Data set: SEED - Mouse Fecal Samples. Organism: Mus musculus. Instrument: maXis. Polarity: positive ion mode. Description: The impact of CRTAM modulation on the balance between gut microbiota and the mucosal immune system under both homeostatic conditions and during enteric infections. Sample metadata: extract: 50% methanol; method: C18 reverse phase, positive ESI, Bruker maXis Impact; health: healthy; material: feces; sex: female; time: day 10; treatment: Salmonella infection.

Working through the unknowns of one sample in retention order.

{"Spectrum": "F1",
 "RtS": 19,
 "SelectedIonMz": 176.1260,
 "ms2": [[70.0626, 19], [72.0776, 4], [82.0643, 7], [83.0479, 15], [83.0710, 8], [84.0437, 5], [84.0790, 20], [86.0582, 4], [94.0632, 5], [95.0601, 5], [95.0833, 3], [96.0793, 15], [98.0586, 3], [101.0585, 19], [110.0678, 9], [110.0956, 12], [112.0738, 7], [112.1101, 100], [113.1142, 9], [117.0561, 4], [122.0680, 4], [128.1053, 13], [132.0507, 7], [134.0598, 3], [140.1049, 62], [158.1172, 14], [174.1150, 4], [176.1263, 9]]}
Ion C8H18NO3+, likely [M+H]+ of C8H17NO3; structure open.
Annotated peaks: 176.1263 = C8H18NO3+ precursor | 158.1172 = C8H16NO2+ loss of H2O | 140.1049 = C8H14NO+ loss of 2 H2O | 128.1053 = C7H14NO+ loss of CH4O2 | 112.1101 = C7H14N+ loss of CH2O2 + H2O | 112.0738 = C6H10NO+ loss of C2H8O2 | 110.0956 = C7H12N+ loss of CH6O3 | 101.0585 = C5H9O2+ loss of C3H9NO | 96.0793 = C6H10N+ loss of C2H8O3 | 94.0632 = C6H8N+ loss of C2H10O3 | 86.0582 = C4H8NO+ loss of C4H10O2 | 84.0790 = C5H10N+ loss of C3H8O3 | 84.0437 = C4H6NO+ loss of C4H12O2 | 83.0479 = C5H7O+ loss of C3H11NO2 | 82.0643 = C5H8N+ loss of C3H10O3

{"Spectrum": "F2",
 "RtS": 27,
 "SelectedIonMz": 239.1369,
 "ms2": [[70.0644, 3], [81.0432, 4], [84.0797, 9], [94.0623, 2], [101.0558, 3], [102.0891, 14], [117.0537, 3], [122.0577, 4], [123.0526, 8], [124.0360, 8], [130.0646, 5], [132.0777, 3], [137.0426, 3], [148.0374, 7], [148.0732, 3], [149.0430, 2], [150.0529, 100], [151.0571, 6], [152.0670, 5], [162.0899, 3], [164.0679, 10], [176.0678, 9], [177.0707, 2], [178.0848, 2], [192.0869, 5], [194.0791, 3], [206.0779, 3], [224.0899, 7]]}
Ion C12H19N2O3+, likely [M+H]+ of C12H18N2O3; structure open. Likely class: Benzene and substituted derivatives.
Annotated peaks: 176.0678 = C10H10NO2+ loss of C2H9NO | 164.0679 = C9H10NO2+ loss of C3H9NO | 150.0529 = C8H8NO2+ loss of C4H11NO | 130.0646 = C9H8N+ loss of C3H11NO3 | 123.0526 = C6H7N2O+ loss of C6H12O2 | 102.0891 = C5H12NO+ loss of C7H7NO2 | 84.0797 = C5H10N+ loss of C7H9NO3

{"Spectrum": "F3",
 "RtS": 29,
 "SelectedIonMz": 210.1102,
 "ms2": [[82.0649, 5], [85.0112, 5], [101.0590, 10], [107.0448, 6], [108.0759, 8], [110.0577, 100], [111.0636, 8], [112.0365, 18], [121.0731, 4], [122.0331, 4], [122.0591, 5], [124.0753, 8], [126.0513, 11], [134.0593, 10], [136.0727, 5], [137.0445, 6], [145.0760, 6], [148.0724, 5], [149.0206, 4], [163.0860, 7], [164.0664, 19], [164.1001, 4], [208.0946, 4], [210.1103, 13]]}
Mass differences fit C2H6O to 164.0664. By mass alone: 124.0753 C7H10NO+. Formula candidates: C11H16NO3+, score 0.13. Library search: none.
